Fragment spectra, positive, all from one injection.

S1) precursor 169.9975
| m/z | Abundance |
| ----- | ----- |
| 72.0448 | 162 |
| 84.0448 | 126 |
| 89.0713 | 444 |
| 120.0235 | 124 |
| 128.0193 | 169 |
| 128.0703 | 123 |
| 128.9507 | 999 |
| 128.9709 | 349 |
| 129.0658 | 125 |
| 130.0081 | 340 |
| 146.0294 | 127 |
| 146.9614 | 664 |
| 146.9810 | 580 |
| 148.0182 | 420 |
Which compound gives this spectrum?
Not annotated. RT 1680 s.

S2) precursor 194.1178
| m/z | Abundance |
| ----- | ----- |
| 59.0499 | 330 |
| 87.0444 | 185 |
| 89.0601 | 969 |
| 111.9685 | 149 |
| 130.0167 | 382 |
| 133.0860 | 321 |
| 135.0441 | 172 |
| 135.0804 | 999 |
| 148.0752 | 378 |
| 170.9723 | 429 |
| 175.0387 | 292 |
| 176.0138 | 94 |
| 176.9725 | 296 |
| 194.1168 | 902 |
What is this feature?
Best ion formula, uncertain: C11H16NO2+. Confidence 0.88. RT 1679 s.
Peak formulas, by exact mass: m/z 59.0499 C3H7O+ | m/z 87.0444 C4H7O2+ | m/z 135.0441 C8H7O2+ (loss of C3H9N) | m/z 135.0804 C9H11O+ (loss of C2H5NO) | m/z 148.0752 C9H10NO+ (loss of C2H6O) | m/z 194.1168 C11H16NO2+ (precursor)

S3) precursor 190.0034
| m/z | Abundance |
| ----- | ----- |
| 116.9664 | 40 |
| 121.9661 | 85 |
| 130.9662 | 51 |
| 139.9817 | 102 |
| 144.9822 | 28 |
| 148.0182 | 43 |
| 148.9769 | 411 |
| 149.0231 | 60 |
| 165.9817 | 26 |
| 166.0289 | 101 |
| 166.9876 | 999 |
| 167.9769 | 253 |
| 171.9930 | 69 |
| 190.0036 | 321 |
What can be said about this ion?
Reads as inorganic or metal-containing ion. Confidence 0.80. RT 1679 s.

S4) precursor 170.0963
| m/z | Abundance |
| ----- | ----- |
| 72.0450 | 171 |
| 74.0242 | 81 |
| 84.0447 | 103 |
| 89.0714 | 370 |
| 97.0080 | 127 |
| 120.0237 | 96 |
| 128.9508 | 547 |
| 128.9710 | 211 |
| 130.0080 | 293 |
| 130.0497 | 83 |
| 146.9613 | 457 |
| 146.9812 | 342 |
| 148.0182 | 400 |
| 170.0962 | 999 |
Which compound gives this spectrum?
Best ion formula, uncertain: C12H12N+. The call may need more than this one scan. Some main peaks are unassigned, so the spectrum may be mixed. RT 1680 s.

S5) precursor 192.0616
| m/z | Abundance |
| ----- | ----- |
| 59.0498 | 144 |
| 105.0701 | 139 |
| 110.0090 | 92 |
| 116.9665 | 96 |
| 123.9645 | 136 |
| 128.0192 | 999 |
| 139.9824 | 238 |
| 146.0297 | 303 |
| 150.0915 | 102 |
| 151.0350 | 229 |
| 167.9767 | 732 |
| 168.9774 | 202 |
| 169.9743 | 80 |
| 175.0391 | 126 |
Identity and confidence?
Unknown. RT 1678 s.

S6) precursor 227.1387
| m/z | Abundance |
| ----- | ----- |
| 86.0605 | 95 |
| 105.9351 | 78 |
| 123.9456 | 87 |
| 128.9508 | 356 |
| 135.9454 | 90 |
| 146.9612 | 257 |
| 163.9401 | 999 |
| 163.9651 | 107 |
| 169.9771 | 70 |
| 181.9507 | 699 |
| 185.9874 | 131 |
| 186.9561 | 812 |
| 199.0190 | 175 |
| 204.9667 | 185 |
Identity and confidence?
Best ion formula, uncertain: C11H19N2O3+. The call may need more than this one scan. Some main peaks are unassigned, so the spectrum may be mixed. RT 1679 s.

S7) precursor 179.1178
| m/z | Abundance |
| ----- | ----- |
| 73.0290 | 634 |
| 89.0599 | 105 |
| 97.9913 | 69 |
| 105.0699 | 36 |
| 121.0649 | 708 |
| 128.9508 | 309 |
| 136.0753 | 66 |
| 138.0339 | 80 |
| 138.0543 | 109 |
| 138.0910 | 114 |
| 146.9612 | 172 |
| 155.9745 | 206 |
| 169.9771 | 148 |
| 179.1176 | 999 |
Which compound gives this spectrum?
Best ion formula, uncertain: C10H15N2O+. The call may need more than this one scan. RT 1680 s.

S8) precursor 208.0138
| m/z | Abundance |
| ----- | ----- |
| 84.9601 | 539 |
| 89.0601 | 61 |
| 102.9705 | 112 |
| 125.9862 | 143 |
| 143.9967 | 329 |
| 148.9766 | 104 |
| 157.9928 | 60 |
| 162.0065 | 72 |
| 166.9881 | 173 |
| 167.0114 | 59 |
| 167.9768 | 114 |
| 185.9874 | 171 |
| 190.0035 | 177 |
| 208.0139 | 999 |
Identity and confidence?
Reads as calcium adduct ion (CaC5H9N2O3Na+). Confidence 0.60. RT 1679 s.

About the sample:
Organisms in the study include: Maribacter ulvicola strain DSM 15366, Algoriphagus sp. PR1, Zobellia uliginosa, Labrenzia sp. 011
Study design: Marine bacteria were cultured in marine broth and extracted by solid-phase extraction with stepwise methanol elution (20, 50, 100%). The data are for metabolite profiling of the extracts, with no defined comparison.
Medium: marine broth
Extract: SPE with methanol steps (20, 50, 100%)
Study: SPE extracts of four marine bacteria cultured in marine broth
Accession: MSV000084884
